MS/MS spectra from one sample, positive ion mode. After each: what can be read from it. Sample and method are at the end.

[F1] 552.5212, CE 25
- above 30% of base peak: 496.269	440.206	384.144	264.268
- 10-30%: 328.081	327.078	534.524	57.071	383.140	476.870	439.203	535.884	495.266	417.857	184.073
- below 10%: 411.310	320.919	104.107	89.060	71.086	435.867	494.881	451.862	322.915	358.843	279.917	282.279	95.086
Low-mass fragments fit 104.107 C5H14NO+, 89.060 C4H9O2+.

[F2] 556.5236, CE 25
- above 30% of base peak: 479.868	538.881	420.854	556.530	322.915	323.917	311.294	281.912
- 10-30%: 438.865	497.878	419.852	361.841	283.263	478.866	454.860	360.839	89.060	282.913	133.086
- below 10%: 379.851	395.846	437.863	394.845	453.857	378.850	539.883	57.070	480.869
Likely inorganic or metal-containing ion. Estimated probability 0.65.

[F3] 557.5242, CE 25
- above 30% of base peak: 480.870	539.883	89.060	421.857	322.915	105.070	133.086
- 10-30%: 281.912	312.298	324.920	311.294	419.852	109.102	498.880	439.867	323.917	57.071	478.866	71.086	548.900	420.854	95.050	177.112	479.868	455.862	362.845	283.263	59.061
Low-mass fragments fit 109.102 C8H13+, 105.070 C8H9+, 95.050 C6H7O+, 89.060 C4H9O2+, 71.086 C5H11+, 59.061 C2H7N2+.

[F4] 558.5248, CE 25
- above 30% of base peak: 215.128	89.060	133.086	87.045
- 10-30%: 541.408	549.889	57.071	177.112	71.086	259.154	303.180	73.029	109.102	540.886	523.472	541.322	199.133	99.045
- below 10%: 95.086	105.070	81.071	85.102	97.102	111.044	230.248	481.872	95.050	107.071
Low-mass fragments fit 111.044 C6H7O2+, 109.102 C8H13+, 107.071 C4H11O3+, 105.070 C8H9+, 99.045 C5H7O2+, 97.102 C7H13+, 95.086 C7H11+, 95.050 C6H7O+, 89.060 C4H9O2+, 87.045 C4H7O2+, 85.102 C6H13+, 81.071 C6H9+, 73.029 C3H5O2+, 71.086 C5H11+.

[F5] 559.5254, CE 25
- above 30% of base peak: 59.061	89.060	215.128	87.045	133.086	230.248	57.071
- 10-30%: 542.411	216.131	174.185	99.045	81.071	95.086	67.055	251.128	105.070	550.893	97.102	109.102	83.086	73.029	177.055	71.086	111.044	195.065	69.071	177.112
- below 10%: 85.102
Low-mass fragments fit 111.044 C6H7O2+, 109.102 C8H13+, 105.070 C8H9+, 99.045 C5H7O2+, 97.102 C7H13+, 95.086 C7H11+, 89.060 C4H9O2+, 87.045 C4H7O2+, 85.102 C6H13+, 83.086 C6H11+, 81.071 C6H9+, 73.029 C3H5O2+, 71.086 C5H11+, 69.071 C5H9+, 67.055 C5H7+, 59.061 C2H7N2+.

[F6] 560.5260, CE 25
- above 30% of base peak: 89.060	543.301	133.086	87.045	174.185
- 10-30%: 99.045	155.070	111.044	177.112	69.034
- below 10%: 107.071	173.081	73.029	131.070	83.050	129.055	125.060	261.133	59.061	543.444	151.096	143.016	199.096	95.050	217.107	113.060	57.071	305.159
Low-mass fragments fit 111.044 C6H7O2+, 107.071 C4H11O3+, 99.045 C5H7O2+, 89.060 C4H9O2+, 87.045 C4H7O2+, 83.050 C5H7O+, 73.029 C3H5O2+, 69.034 C4H5O+, 59.061 C2H7N2+.

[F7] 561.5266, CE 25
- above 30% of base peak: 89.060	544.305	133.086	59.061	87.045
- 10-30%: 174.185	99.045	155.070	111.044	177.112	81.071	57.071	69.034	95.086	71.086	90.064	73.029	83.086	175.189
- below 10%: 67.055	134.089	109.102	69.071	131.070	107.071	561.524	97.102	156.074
Low-mass fragments fit 111.044 C6H7O2+, 109.102 C8H13+, 107.071 C4H11O3+, 99.045 C5H7O2+, 97.102 C7H13+, 95.086 C7H11+, 89.060 C4H9O2+, 87.045 C4H7O2+, 83.086 C6H11+, 81.071 C6H9+, 73.029 C3H5O2+, 71.086 C5H11+, 69.071 C5H9+, 69.034 C4H5O+, 67.055 C5H7+, 59.061 C2H7N2+.

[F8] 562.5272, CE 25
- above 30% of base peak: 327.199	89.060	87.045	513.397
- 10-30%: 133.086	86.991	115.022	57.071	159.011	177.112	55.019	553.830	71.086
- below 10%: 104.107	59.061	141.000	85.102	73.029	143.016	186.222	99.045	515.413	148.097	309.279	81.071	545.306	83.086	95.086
Low-mass fragments fit 104.107 C5H14NO+, 99.045 C5H7O2+, 95.086 C7H11+, 89.060 C4H9O2+, 87.045 C4H7O2+, 85.102 C6H13+, 83.086 C6H11+, 81.071 C6H9+, 73.029 C3H5O2+, 71.086 C5H11+.

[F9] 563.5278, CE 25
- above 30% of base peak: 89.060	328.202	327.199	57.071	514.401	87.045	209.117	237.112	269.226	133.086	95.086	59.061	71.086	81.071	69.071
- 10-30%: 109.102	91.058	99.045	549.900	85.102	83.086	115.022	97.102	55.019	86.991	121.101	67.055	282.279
Low-mass fragments fit 109.102 C8H13+, 99.045 C5H7O2+, 97.102 C7H13+, 95.086 C7H11+, 89.060 C4H9O2+, 87.045 C4H7O2+, 85.102 C6H13+, 83.086 C6H11+, 81.071 C6H9+, 71.086 C5H11+, 69.071 C5H9+, 67.055 C5H7+, 59.061 C2H7N2+.

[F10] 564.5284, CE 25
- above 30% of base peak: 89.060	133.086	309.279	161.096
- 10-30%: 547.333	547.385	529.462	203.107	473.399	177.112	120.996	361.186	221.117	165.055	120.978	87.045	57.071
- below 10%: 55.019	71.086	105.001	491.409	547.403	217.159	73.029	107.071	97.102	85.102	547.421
Low-mass fragments fit 107.071 C4H11O3+, 97.102 C7H13+, 89.060 C4H9O2+, 87.045 C4H7O2+, 85.102 C6H13+, 73.029 C3H5O2+, 71.086 C5H11+.

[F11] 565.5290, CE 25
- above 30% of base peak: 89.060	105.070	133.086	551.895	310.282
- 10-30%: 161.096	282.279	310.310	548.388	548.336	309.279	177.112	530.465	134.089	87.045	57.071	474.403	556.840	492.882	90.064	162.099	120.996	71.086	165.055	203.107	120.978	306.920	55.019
Low-mass fragments fit 105.070 C8H9+, 89.060 C4H9O2+, 87.045 C4H7O2+, 71.086 C5H11+.

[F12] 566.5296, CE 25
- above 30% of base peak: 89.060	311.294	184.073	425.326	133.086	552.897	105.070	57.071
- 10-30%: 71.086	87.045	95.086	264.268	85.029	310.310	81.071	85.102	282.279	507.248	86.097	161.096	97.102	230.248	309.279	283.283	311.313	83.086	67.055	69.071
Low-mass fragments fit 105.070 C8H9+, 97.102 C7H13+, 95.086 C7H11+, 89.060 C4H9O2+, 87.045 C4H7O2+, 86.097 C5H12N+, 85.102 C6H13+, 85.029 C4H5O2+, 83.086 C6H11+, 81.071 C6H9+, 71.086 C5H11+, 69.071 C5H9+, 67.055 C5H7+.

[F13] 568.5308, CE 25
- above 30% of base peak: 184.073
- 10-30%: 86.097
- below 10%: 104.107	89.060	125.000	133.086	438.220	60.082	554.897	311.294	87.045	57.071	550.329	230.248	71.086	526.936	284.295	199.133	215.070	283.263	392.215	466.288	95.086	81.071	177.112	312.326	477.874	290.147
Low-mass fragments fit 104.107 C5H14NO+, 89.060 C4H9O2+, 86.097 C5H12N+.

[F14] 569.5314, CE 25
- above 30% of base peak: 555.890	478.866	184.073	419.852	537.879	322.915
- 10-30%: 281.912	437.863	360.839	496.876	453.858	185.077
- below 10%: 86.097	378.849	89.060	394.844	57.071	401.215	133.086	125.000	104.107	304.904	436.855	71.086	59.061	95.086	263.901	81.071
Likely inorganic or metal-containing ion. Estimated probability 0.65.

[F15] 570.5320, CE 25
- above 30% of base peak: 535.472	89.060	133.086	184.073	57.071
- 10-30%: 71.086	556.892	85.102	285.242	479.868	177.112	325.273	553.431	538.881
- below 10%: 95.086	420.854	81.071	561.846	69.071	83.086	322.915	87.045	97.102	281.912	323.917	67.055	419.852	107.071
Low-mass fragments fit 97.102 C7H13+, 95.086 C7H11+, 89.060 C4H9O2+, 87.045 C4H7O2+, 85.102 C6H13+, 83.086 C6H11+, 81.071 C6H9+, 71.086 C5H11+, 69.071 C5H9+, 67.055 C5H7+.

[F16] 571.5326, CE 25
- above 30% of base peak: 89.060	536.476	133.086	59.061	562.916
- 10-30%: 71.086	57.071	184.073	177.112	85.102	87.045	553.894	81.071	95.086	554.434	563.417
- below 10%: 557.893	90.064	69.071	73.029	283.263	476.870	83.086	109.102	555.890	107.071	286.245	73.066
Low-mass fragments fit 109.102 C8H13+, 107.071 C4H11O3+, 95.086 C7H11+, 89.060 C4H9O2+, 87.045 C4H7O2+, 85.102 C6H13+, 83.086 C6H11+, 81.071 C6H9+, 73.066 C4H9O+, 73.029 C3H5O2+, 71.086 C5H11+, 69.071 C5H9+, 59.061 C2H7N2+.

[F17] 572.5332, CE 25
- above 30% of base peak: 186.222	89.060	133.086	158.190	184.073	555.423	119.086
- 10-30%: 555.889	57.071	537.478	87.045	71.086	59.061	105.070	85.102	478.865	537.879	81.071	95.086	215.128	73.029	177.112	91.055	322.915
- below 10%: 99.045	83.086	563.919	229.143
Low-mass fragments fit 105.070 C8H9+, 99.045 C5H7O2+, 95.086 C7H11+, 91.055 C7H7+, 89.060 C4H9O2+, 87.045 C4H7O2+, 85.102 C6H13+, 83.086 C6H11+, 81.071 C6H9+, 73.029 C3H5O2+, 71.086 C5H11+, 59.061 C2H7N2+.

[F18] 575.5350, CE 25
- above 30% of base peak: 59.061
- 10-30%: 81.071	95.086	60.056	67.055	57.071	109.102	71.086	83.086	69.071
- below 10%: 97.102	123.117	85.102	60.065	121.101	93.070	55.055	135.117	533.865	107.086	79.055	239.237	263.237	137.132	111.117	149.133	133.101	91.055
Low-mass fragments fit 109.102 C8H13+, 97.102 C7H13+, 95.086 C7H11+, 93.070 C7H9+, 85.102 C6H13+, 83.086 C6H11+, 81.071 C6H9+, 71.086 C5H11+, 69.071 C5H9+, 67.055 C5H7+, 59.061 C2H7N2+, 57.071 C4H9+.

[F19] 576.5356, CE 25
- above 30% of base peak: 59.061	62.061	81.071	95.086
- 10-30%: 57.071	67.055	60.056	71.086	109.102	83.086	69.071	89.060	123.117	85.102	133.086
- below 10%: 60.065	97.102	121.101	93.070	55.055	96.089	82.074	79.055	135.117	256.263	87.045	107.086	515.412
Composition C37H70NO3+; not identified further. This scan alone may not settle the call. Estimated probability 0.91.
Peak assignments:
- 109.102 C8H13+
- 107.086 C8H11+
- 97.102 C7H13+
- 95.086 C7H11+
- 93.070 C7H9+
- 87.045 C4H7O2+
- 85.102 C6H13+
- 83.086 C6H11+
- 81.071 C6H9+
- 79.055 C6H7+
- 71.086 C5H11+
- 69.071 C5H9+
- 67.055 C5H7+
- 57.071 C4H9+
- 55.055 C4H7+

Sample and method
Source: Mus musculus
Acquired on: Thermo Q Exactive Plus Orbitrap
This injection: time: 12 weeks; dose: 100 mg/kg body weight weekly; treatment: 500 nm polystyrene microplastic; material: liver; sample source: Liver; condition: 500 nm
Project: Investigation of Hepatic Lipid Alterations Following and Nanoplastic-Ingestion
